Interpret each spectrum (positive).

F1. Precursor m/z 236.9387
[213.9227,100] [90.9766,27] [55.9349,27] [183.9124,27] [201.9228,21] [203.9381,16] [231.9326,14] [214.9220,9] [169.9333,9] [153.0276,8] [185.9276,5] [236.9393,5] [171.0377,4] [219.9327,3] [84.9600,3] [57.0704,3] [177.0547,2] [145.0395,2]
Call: Reads as inorganic or metal-containing ion. Eluted at 0.1 min.

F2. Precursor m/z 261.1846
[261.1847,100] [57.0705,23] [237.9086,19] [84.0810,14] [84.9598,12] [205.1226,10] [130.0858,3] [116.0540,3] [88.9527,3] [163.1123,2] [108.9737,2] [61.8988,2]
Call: Losses from the precursor: C4H8 to 205.1226. Low-mass fragments fit 163.1123 C11H15O+, 84.0810 C5H10N+, 57.0705 C4H9+. Eluted at 0.2 min.

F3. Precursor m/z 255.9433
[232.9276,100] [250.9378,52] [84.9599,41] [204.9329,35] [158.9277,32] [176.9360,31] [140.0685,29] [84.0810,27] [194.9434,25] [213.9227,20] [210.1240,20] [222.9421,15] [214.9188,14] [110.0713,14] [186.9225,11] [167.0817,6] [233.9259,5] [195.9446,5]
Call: Reads as inorganic or metal-containing ion. Eluted at 0.2 min.

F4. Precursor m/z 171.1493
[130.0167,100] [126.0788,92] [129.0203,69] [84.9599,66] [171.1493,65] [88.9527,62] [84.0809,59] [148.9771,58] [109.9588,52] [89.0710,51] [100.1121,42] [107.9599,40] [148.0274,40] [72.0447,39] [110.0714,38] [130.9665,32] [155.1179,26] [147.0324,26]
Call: Best ion formula, uncertain: C9H19N2O+. This scan alone may not settle the call. Some main peaks are unassigned, so the spectrum may be mixed. Eluted at 0.2 min.

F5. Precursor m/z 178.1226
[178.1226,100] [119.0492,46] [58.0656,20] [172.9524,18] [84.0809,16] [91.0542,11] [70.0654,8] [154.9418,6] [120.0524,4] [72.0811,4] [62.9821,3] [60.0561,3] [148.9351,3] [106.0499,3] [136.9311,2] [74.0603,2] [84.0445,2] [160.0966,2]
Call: Losses from the precursor: C3H9N to 119.0492. The ion is C11H16NO+. This scan alone may not settle the call. Eluted at 0.2 min.

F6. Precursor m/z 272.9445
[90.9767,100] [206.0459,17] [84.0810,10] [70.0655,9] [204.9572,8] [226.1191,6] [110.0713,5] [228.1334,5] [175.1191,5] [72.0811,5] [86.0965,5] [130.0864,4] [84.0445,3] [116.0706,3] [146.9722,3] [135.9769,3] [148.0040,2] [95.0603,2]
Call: Reads as inorganic or metal-containing ion. This scan alone may not settle the call. Eluted at 0.3 min.

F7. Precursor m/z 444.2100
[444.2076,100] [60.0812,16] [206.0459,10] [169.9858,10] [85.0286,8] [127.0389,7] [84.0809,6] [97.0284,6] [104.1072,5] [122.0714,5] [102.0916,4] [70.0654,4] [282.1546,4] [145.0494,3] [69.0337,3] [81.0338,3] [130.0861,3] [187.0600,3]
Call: Low-mass fragments fit 85.0286 C4H5O2+, 84.0809 C5H10N+, 60.0812 C3H10N+. Eluted at 0.3 min.

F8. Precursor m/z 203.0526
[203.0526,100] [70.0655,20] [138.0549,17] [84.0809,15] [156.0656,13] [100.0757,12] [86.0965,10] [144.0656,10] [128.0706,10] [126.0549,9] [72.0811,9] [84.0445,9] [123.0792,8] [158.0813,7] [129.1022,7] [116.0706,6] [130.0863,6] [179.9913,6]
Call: Low-mass fragments fit 84.0445 C4H6NO+. Eluted at 0.3 min.

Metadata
Sample origin: Mus musculus
Acquired on: Q Exactive
Preparation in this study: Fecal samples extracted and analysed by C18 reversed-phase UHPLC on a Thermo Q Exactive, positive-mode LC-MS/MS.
Sample: strain: C57BL/6N; treatment: sleep disruption; material: feces; latitude and longitude as deposited: 42.06 N, 87.67 W; medium: regular chow diet; time: before sleep disruption; method: C18 RP UHPLC, Q Exactive, positive mode
Data set: ONR MouseStudy
